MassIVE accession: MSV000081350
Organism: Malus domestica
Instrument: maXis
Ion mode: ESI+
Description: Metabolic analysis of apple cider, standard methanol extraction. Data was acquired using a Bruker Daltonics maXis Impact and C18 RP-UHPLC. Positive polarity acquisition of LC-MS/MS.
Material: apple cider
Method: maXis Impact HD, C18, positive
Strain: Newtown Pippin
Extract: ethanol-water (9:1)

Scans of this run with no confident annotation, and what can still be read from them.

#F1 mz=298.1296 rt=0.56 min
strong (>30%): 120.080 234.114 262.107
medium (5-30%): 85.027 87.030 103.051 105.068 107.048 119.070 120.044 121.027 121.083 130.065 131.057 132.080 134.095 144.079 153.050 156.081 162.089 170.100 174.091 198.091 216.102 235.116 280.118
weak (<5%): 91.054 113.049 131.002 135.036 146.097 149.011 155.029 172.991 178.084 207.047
C14H20NO6+; most likely C14H19NO6 as [M+H]+. No structure assigned. Class: Carboxylic acids and derivatives.
Structure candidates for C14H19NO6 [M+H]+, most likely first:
- O=C(O)C(Cc1ccccc1)NCC1(O)OCC(O)C1O: 0.28
- O=CC(NC(Cc1ccccc1)C(=O)O)C(O)C(O)CO (in silico): 0.05
- O=C(O)C(Cc1ccccc1)N=CC(O)C(O)C(O)CO (in silico): 0.03
- other: 0.64
Assigned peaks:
- 91.054: C7H7+
- 119.070: C5H11O3+
- 120.044: C7H6NO+
- 120.080: C8H10N+
- 130.065: C9H8N+
- 132.080: C9H10N+
- 146.097: C10H12N+
- 156.081: C11H10N+
- 174.091: C11H12NO+
- 198.091: C13H12NO+
- 216.102: C13H14NO2+ loss of CH6O4
- 262.107: C14H16NO4+ loss of 2 H2O
- 280.118: C14H18NO5+ loss of H2O

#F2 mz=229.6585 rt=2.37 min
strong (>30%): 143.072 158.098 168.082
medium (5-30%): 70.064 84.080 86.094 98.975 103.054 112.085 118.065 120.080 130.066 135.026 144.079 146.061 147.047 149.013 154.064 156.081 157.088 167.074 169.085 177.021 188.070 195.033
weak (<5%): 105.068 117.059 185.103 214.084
No confident match or formula.

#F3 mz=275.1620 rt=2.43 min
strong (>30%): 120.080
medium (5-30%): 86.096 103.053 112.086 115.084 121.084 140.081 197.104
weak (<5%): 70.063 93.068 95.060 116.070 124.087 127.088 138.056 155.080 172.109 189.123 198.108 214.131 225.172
Ranked ion formulas (unconfirmed): C13H19N6O+, score 0.09. Fragments with one fitting formula: 140.081 C6H10N3O+, 112.086 C5H10N3+, 103.053 C8H7+, 86.096 C5H12N+.

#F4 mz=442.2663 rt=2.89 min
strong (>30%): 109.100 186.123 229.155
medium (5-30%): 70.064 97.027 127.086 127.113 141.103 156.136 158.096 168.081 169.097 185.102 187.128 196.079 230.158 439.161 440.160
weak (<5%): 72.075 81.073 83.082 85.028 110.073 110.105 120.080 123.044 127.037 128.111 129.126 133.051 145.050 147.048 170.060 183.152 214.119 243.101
C20H36N5O6+; most likely C20H35N5O6 as [M+H]+. No structure assigned. This scan alone may not settle the call.
Assigned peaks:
- 85.028: C4H5O2+
- 123.044: C7H7O2+
- 127.086: C6H11N2O+
- 129.126: C8H17O+
- 141.103: C7H13N2O+
- 158.096: C11H12N+
- 168.081: C12H10N+
- 169.097: C8H13N2O2+
- 170.060: C11H8NO+
- 185.102: C7H13N4O2+
- 186.123: C8H16N3O2+
- 229.155: C11H21N2O3+
- 243.101: C15H15O3+

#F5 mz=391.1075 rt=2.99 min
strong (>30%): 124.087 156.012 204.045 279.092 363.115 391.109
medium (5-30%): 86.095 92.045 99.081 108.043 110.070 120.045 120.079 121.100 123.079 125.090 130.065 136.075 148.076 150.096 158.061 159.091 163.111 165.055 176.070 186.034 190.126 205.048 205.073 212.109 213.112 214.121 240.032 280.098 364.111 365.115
Fragments with one fitting formula: 130.065 C9H8N+, 99.081 C6H11O+.

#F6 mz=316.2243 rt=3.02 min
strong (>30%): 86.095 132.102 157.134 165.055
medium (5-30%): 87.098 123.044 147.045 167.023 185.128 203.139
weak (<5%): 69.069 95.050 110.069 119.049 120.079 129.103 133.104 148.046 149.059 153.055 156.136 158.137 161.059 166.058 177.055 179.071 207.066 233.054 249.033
C15H30N3O4+; most likely C15H29N3O4 as [M+H]+. No structure assigned. This scan alone may not settle the call.
Structure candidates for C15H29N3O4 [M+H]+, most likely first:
- Leu-Ala-Leu, CC(C)CC(N)C(=O)NC(C)C(=O)NC(CC(C)C)C(=O)O: 0.12
- other: 0.88
Assigned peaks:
- 69.069: C5H9+
- 119.049: C8H7O+
- 123.044: C7H7O2+
- 132.102: C6H14NO2+
- 147.045: C9H7O2+
- 165.055: C9H9O3+
- 185.128: C9H17N2O2+
- 203.139: C9H19N2O3+

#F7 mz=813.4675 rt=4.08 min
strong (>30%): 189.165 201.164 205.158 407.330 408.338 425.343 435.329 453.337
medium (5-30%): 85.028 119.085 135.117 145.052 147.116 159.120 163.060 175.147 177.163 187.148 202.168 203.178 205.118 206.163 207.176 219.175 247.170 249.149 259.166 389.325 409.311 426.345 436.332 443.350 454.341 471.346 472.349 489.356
[M+H]+ of C42H68O15; a weak lead is CC1(C)CCC2(C(=O)OC3OC(COC4OC(CO)C(O)C(O)C4O)C(O)C(O)C3O)CCC3(C)C(=CCC4C5(C)CC(O)C(O)C(C)(C)C5CCC43C)C2C1O or something close to it. Class: Prenol lipids.
Assigned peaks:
- 85.028: C4H5O2+
- 119.085: C9H11+
- 135.117: C10H15+
- 147.116: C11H15+
- 163.060: C6H11O5+
- 177.163: C13H21+
- 187.148: C14H19+
- 201.164: C15H21+
- 203.178: C15H23+
- 205.158: C14H21O+
- 247.170: C16H23O2+
- 249.149: C15H21O3+
- 389.325: C22H45O5+
- 407.330: C29H43O+
- 408.338: C29H44O+•
- 409.311: C28H41O2+
- 435.329: C23H47O7+
- 443.350: C29H47O3+
- 453.337: C30H45O3+
- 471.346: C30H47O4+
- 489.356: C30H49O5+

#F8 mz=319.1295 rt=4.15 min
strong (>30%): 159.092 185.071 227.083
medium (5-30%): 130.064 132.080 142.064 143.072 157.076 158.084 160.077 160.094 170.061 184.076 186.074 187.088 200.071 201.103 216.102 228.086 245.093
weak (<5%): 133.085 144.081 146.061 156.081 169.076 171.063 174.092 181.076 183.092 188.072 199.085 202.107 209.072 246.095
C16H19N2O5+; most likely C16H18N2O5 as [M+H]+. No structure assigned. Another ion of the same compound would help confirm this.
Assigned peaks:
- 130.064: C9H8N+
- 132.080: C9H10N+
- 144.081: C10H10N+
- 157.076: C10H9N2+
- 159.092: C10H11N2+
- 170.061: C11H8NO+
- 174.092: C11H12NO+
- 184.076: C12H10NO+
- 185.071: C11H9N2O+
- 200.071: C12H10NO2+
- 216.102: C13H14NO2+

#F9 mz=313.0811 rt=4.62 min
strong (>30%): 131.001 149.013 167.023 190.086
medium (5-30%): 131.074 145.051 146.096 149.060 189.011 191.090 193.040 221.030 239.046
Likely metal adduct ion. This scan alone may not settle the call.

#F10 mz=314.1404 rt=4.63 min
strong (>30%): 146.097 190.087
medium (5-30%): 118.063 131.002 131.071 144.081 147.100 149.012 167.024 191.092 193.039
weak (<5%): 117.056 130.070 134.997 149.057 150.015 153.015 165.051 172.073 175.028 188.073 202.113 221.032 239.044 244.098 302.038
Fragments with one fitting formula: 146.097 C10H12N+, 144.081 C10H10N+.

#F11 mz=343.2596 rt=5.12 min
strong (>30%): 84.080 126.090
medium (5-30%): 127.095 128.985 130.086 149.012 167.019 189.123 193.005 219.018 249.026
Fragments with one fitting formula: 130.086 C6H12NO2+, 84.080 C5H10N+. Often a marker: 84.080 (lysine or pipecolate immonium); isomers are possible.

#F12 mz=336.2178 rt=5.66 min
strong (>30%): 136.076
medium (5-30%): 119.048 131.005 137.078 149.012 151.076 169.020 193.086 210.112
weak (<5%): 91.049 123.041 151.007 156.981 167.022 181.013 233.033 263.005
[M+H]+ of C19H29NO4, probably C10:0 N-Acyl Tyrosine, CCCCCCCCCC(=O)NC(Cc1ccc(O)cc1)C(=O)O. Class: Carboxylic acids and derivatives. This scan alone may not settle the call.
Structure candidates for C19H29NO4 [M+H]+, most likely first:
- C10:0 N-Acyl Tyrosine, CCCCCCCCCC(=O)NC(Cc1ccc(O)cc1)C(=O)O: 0.80
- other: 0.20
Assigned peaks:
- 119.048: C8H7O+
- 136.076: C8H10NO+ tyrosine immonium
- 151.076: C9H11O2+
- 193.086: C11H13O3+
- 210.112: C11H16NO3+
